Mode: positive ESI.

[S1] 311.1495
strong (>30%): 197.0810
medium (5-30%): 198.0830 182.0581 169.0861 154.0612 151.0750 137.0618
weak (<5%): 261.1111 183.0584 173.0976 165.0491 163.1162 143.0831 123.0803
Composition C16H23O6+; not identified further. This scan alone may not settle the call. Retention time: 3.6 min.
Peak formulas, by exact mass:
m/z 151.0750 C9H11O2+
m/z 154.0612 C8H10O3+•
m/z 169.0861 C9H13O3+
m/z 197.0810 C10H13O4+
Chance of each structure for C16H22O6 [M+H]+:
CC1=C(C(=O)O)OC2OC3(C)CCC4C(C)CCC1C24OO3, p=16%
CC1CCC2C(C3CO3)C(=O)OC3OC4(C)CCC1C32OO4, p=8%
none of these, p=76%

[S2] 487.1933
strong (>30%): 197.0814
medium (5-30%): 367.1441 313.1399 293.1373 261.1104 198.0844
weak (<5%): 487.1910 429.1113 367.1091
Likely 16-Glucuronide-estriol, CC12CCC3c4ccc(O)cc4CCC3C1CC(OC1OC(C(=O)O)C(O)C(O)C1O)C2O or a close isomer (C24H32O9, [M+Na]+). This ion alone may not settle the call. Retention time: 3.6 min.
Peak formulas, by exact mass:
m/z 197.0814 C10H13O4+
m/z 293.1373 C16H21O5+
m/z 313.1399 C17H22NaO4+
m/z 487.1910 precursor

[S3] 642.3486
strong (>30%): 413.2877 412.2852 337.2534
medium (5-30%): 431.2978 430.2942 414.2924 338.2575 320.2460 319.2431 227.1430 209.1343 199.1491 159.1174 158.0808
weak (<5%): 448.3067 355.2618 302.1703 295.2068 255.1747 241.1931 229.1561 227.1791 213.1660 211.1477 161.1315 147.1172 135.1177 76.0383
[M+H]+ of C32H51NO12; a weak lead is CC(CCC(=O)NCC(=O)O)C1CCC2C3C(O)CC4CC(OC5OC(C(=O)O)C(O)C(O)C5O)CCC4(C)C3CC(O)C12C or something close to it. Likely class: Steroids and steroid derivatives. Retention time: 3.8 min.
Peak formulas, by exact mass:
m/z 158.0808 C7H12NO3+
m/z 159.1174 C12H15+
m/z 211.1477 C16H19+
m/z 227.1430 C16H19O+
m/z 227.1791 C17H23+
m/z 319.2431 C24H31+
m/z 337.2534 C24H33O+
m/z 355.2618 C24H35O2+
m/z 412.2852 C26H38NO3+
m/z 430.2942 C26H40NO4+
Chance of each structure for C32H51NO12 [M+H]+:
CC(CCC(=O)NCC(=O)O)C1CCC2C3C(O)CC4CC(OC5OC(C(=O)O)C(O)C(O)C5O)CCC4(C)C3CC(O)C12C, p=19%
CC(CCC(=O)NCC(=O)O)C1CCC2C3CCC4CC(OC5OC(C(=O)O)C(O)C(O)C5O)CC(O)C4(C)C3CC(O)C12C, p=4%
CC(CCC(=O)NCC(=O)O)C1CCC2C3C(O)CC4CC(O)CCC4(C)C3CC(OC3OC(C(=O)O)C(O)C(O)C3O)C12C (in silico), p=3%
none of these, p=74%

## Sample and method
Species: Homo sapiens
Acquired on: maXis
Study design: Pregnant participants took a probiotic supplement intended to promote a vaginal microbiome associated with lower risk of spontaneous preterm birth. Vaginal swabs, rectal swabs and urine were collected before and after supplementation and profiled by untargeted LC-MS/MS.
Clinical group: pregnant
Material: urine
Treatment: after probiotic supplement
Method: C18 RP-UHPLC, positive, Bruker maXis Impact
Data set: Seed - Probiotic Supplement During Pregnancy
